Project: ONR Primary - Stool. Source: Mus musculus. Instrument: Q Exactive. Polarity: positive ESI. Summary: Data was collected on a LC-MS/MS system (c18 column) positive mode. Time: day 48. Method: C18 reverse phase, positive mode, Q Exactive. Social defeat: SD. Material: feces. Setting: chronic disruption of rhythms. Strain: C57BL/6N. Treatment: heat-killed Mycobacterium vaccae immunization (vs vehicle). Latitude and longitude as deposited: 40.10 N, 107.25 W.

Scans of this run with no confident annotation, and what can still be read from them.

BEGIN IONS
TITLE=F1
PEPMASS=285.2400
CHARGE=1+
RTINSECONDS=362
54.0501 3
55.0549 5 C4H7+
57.0340 20 C3H5O+
57.0704 60 C4H9+
60.0448 4
67.0546 10 C5H7+
69.0704 23 C5H9+
71.0859 45 C5H11+
81.0700 21 C6H9+
82.0736 4
83.0857 9 C6H11+
85.1014 24 C6H13+
89.0597 5
89.8617 4
95.0856 39 C7H11+
97.1012 6 C7H13+
109.1014 26 C8H13+
111.1164 5 C8H15+
157.0480 4
211.2058 9 C14H27O+
229.2167 7 C14H29O2+
248.2884 4
267.2679 5
285.2425 100 C17H33O3+ (precursor)
END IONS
Best ion formula, uncertain: C17H33O3+. Estimated probability 0.80.

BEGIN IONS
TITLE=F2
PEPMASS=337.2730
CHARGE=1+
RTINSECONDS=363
55.0547 30 C4H7+
57.0339 26 C3H5O+
57.0707 5 C4H9+
65.9358 6
67.0547 66 C5H7+
69.0702 44 C5H9+
79.0543 7 C6H7+
81.0700 100 C6H9+
83.0857 26 C6H11+
91.0541 8 C7H7+
93.0698 26 C7H9+
95.0855 76 C7H11+
97.1012 14 C7H13+
105.0700 10 C8H9+
107.0857 9 C8H11+
109.1012 31 C8H13+
119.8517 7
121.1010 8 C9H13+
147.1167 10 C11H15+
163.1474 9 C12H19+
176.0575 8
264.2384 7
337.2740 96 C21H37O3+ (precursor)
END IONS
A weak lead: MG 18:2, C21H38O4, [M+H-H2O]+. Estimated probability 0.50.

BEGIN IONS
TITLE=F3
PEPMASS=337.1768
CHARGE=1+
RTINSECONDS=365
67.0546 6 C5H7+
69.0699 4 C5H9+
71.9196 3
81.0700 6 C6H9+
95.0855 11 C7H11+
106.8912 2
107.0856 5 C8H11+
109.1010 6 C8H13+
121.1010 4 C9H13+
209.1334 4 C16H17+
319.2410 4
337.1766 100 C20H26NaO3+ (precursor)
END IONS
Likely formula C20H26O3 ([M+Na]+, ion C20H26NaO3+). Estimated probability 0.87.

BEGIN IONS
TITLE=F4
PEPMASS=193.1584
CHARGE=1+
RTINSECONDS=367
58.0655 17
81.0701 18 C6H9+
93.0697 7 C7H9+
95.0855 25 C7H11+
105.0700 23 C8H9+
107.0856 8 C8H11+
109.1008 7 C8H13+
111.9683 13
119.0851 24 C9H11+
121.1006 7 C9H13+
133.1016 29 C10H13+
135.0439 39
135.1165 7 C10H15+
137.0962 5 C9H13O+
147.1167 33 C11H15+
149.1325 4 C11H17+
175.1480 100 C13H19+
193.1584 41 C13H21O+ (precursor)
END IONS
Likely formula C13H20O ([M+H]+, ion C13H21O+). Estimated probability 0.79.

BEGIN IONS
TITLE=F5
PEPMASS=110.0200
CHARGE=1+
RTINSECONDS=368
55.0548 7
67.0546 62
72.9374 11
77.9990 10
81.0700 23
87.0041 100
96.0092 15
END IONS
Formula: undetermined. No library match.

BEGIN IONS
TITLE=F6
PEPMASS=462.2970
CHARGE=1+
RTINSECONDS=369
67.0546 21 C5H7+
69.0701 8 C5H9+
70.0654 7 C4H8N+
79.0541 8 C6H7+
81.0699 24 C6H9+
82.0654 6 C5H8N+
83.0856 11 C6H11+
91.0542 6 C7H7+
93.0699 23 C7H9+
95.0856 38 C7H11+
107.0853 9 C8H11+
109.1011 9 C8H13+
119.0856 7 C9H11+
121.1015 11 C9H13+
126.0217 54
135.1172 6 C10H15+
157.1012 6 C12H13+
185.1326 10 C14H17+
209.1327 12 C16H17+
213.1644 9 C16H21+
227.1434 8 C16H19O+
227.1798 7 C17H23+
290.2841 83 C20H36N+
308.2947 100 C20H38NO+
319.2404 25 C17H36O3P+
337.2534 37
388.2627 8 C20H39NO4P+
444.2885 43 C23H43NO5P+
END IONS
Likely the lipid LPE O-18:3 (C23H44NO6P, [M+H]+). This scan alone may not settle the call. Estimated probability 0.76.

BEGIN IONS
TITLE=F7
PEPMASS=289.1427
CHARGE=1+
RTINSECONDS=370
90.9766 8
233.0808 100 C13H13O4+
289.1433 58 C17H21O4+ (precursor)
END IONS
Ion formula C17H21O4+; adduct and structure open. This scan alone may not settle the call. Estimated probability 0.92.
Ranked candidates for C17H20O4 [M+H]+: CCCc1cc(=O)oc2cc(O)c3c(c12)OC(C)(C)CC3 0.06; CCc1cc(=O)oc2c3c(cc(OC)c12)OC(C)(C)CC3 0.04; 2,6-dimethoxy-5-methyl-3-(3-methylbut-2-enyl)chromen-4-one, COc1ccc2oc(OC)c(CC=C(C)C)c(=O)c2c1C 0.04; other 0.86

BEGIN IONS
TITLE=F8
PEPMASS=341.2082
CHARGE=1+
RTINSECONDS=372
51.9136 4
70.0087 4
76.0399 6
80.0575 5
91.0890 5
135.1171 6 C10H15+
155.1431 12 C10H19O+
323.1978 40 C20H28NaO2+
341.2080 100 C20H30NaO3+ (precursor)
END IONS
Best ion formula, uncertain: C20H30NaO3+. This scan alone may not settle the call. Estimated probability 0.71.

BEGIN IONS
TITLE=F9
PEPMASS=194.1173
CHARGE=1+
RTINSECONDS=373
58.0656 18 C3H8N+
111.9680 6
135.0440 61 C8H7O2+
148.9768 3
194.1174 100 C11H16NO2+ (precursor)
END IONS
[M]+ of C11H16NO2; best candidate, uncertain: (4-carboxyphenyl)methyl-trimethylazanium, C[N+](C)(C)Cc1ccc(C(=O)O)cc1. Estimated probability 0.57.
Ranked candidates for C11H16NO2 [M]+: (4-carboxyphenyl)methyl-trimethylazanium, C[N+](C)(C)Cc1ccc(C(=O)O)cc1 0.57; (3-carboxyphenyl)methyl-trimethylazanium, C[N+](C)(C)Cc1cccc(C(=O)O)c1 0.06; other 0.37

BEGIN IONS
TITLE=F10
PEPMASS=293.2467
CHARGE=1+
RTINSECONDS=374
55.0547 10 C4H7+
67.0546 59 C5H7+
69.0702 12 C5H9+
79.0543 11 C6H7+
81.0700 93 C6H9+
83.0856 12 C6H11+
93.0699 16 C7H9+
95.0855 100 C7H11+
97.1011 8 C7H13+
107.0855 17 C8H11+
109.1011 61 C8H13+
121.1009 19 C9H13+
123.1167 27 C9H15+
125.0963 8 C8H13O+
131.0859 7 C10H11+
133.1008 7 C10H13+
135.1167 9 C10H15+
137.1324 18 C10H17+
147.1169 8 C11H15+
149.0964 19 C10H13O+
159.1168 7 C12H15+
161.1329 7 C12H17+
173.1323 7
177.1271 10 C12H17O+
243.2103 12 C18H27+
261.2224 15 C18H29O+
275.1996 12
293.2473 40 C19H33O2+ (precursor)
END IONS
A weak lead: FA 18:3 methyl ester, C19H32O2, [M+H]+. Estimated probability 0.84.

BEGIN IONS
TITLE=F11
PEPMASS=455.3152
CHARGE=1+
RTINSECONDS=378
81.0702 4 C6H9+
93.0696 4 C7H9+
95.0855 10 C7H11+
98.9842 11
105.0699 6 C8H9+
107.0854 12 C8H11+
109.1007 4 C8H13+
119.0855 13 C9H11+
121.1010 12 C9H13+
131.0860 4 C10H11+
133.1014 10 C10H13+
135.1168 5 C10H15+
145.1011 14 C11H13+
147.1168 6 C11H15+
149.1326 5 C11H17+
155.0104 19
157.1007 9 C12H13+
159.1166 18 C12H15+
161.1326 12 C12H17+
173.1327 12 C13H17+
175.1478 15 C13H19+
183.1166 4 C14H15+
185.1322 13 C14H17+
187.1483 13 C14H19+
199.1484 4 C15H19+
203.1430 6 C14H19O+
217.1582 5 C15H21O+
455.3149 100 C29H43O4+ (precursor)
END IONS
Ion formula C29H43O4+; adduct and structure open. Estimated probability 0.92.

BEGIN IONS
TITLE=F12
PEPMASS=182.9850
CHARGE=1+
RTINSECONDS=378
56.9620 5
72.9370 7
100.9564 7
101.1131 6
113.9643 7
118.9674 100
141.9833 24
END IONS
Reads as inorganic or metal-containing ion. Estimated probability 0.80.

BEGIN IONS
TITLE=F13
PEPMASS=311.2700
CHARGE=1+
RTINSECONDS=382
69.0703 6 C5H9+
81.0700 53 C6H9+
83.0855 7 C6H11+
93.0699 7 C7H9+
95.0855 64 C7H11+
97.1014 15 C7H13+
107.0855 18 C8H11+
109.1011 30 C8H13+
119.0856 23 C9H11+
121.1011 24 C9H13+
123.1168 12 C9H15+
133.1010 8 C10H13+
135.1169 8 C10H15+
147.1168 26 C11H15+
159.1168 18 C12H15+
161.1327 38 C12H17+
173.1326 16 C13H17+
175.1485 6 C13H19+
187.1478 26 C14H19+
189.1641 6 C14H21+
201.1640 6 C15H21+
215.1797 22 C16H23+
223.1116 13
229.1946 18 C17H25+
241.1952 6 C18H25+
265.1589 25
283.1696 22
311.2725 100 C23H35+ (precursor)
END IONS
Best ion formula, uncertain: C23H35+. Estimated probability 0.74.

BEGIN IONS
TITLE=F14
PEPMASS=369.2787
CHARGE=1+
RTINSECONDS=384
67.0545 7 C5H7+
107.0857 13 C8H11+
121.1015 7 C9H13+
122.0554 5
133.1010 9 C10H13+
145.1009 7 C11H13+
159.1172 12 C12H15+
278.7315 7
299.2003 9 C20H27O2+
369.2793 100 C25H37O2+ (precursor)
END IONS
[M+H]+ of C25H36O2; best candidate, uncertain: Variecolin, C=C(C)C1CCC2(C)CCC3(C)CC4C(C)CC(=O)C4C(C=O)=CCC3C12. Estimated probability 0.51.
Ranked candidates for C25H36O2 [M+H]+: Variecolin, C=C(C)C1CCC2(C)CCC3(C)CC4C(C)CC(=O)C4C(C=O)=CCC3C12 0.51; other 0.49

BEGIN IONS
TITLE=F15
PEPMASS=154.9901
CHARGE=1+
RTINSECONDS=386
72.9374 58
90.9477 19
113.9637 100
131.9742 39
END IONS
Reads as inorganic or metal-containing ion. Estimated probability 0.80.

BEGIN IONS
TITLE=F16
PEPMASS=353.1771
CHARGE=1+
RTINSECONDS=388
52.9150 5
77.0481 5
105.0700 5 C8H9+
107.0853 7 C8H11+
133.1014 8
195.8217 5
225.7368 5
297.0742 6
333.1512 21
335.1657 59 C20H20FN4+
347.1206 5
353.1777 100 C20H22FN4O+ (precursor)
END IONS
Likely formula C20H21FN4O ([M+H]+, ion C20H22FN4O+). This scan alone may not settle the call. Estimated probability 0.72.

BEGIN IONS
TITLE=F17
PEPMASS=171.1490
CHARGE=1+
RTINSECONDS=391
72.0446 65 C3H6NO+
72.9375 10
83.0856 22 C6H11+
89.0709 78 C3H9N2O+
89.9399 11
125.9614 12
130.9665 24
148.9778 53
156.0939 8
171.1493 100 C9H19N2O+ (precursor)
END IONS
[M+H]+ of C9H18N2O; a weak lead is 3-Cyclohexyl-1,1-dimethylurea, CN(C)C(=O)NC1CCCCC1 or something close to it. Estimated probability 0.64.
Ranked candidates for C9H18N2O [M+H]+: 3-Cyclohexyl-1,1-dimethylurea, CN(C)C(=O)NC1CCCCC1 0.47; other 0.53

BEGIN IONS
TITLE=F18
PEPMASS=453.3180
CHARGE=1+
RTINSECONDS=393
115.0365 40 C3H8NaO3+
361.2702 4 C21H38NaO3+
453.3183 100 C24H46NaO6+ (precursor)
END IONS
Likely formula C24H46O6 ([M+Na]+, ion C24H46NaO6+). Estimated probability 0.99.

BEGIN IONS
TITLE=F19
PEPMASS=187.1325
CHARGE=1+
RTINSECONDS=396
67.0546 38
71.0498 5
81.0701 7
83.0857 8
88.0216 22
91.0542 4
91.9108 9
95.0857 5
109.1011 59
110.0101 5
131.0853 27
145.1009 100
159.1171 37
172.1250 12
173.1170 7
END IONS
Best ion formula, uncertain: C10H19O3+.
